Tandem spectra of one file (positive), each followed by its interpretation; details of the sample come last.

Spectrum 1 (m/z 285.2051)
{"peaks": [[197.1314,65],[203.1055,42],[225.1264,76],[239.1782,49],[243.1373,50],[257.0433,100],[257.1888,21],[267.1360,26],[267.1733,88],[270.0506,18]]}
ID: The ion is C16H29O4+. This ion alone may not settle the call. RT = 517 s

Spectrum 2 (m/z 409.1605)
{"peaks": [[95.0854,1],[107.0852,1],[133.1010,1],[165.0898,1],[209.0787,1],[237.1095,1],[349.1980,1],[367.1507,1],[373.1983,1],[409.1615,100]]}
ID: Mass differences fit C2H2O to 367.1507. Tentative composition C22H26NaO6+. RT = 517 s.
Possible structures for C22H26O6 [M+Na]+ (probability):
- 14% 1,4-bis(3,4-dimethoxyphenyl)-2,3-dimethylbutane-1,4-dione, COc1ccc(C(=O)C(C)C(C)C(=O)c2ccc(OC)c(OC)c2)cc1OC
- 86% not listed

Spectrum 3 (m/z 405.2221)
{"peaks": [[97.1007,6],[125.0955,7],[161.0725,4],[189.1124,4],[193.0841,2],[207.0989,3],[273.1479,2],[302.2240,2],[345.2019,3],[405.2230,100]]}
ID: Mass differences fit C2H4O2 to 345.2019. Tentative composition C21H34NaO6+. A better scan would help confirm this. RT = 520 s

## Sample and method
Source given for the study: environmental samples
Mass spectrometer: LTQ Orbitrap Elite
Study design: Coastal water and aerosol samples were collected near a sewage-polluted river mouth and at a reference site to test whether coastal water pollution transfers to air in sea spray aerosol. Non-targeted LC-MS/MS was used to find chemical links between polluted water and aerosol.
Material: sea spray aerosol on filter
Project: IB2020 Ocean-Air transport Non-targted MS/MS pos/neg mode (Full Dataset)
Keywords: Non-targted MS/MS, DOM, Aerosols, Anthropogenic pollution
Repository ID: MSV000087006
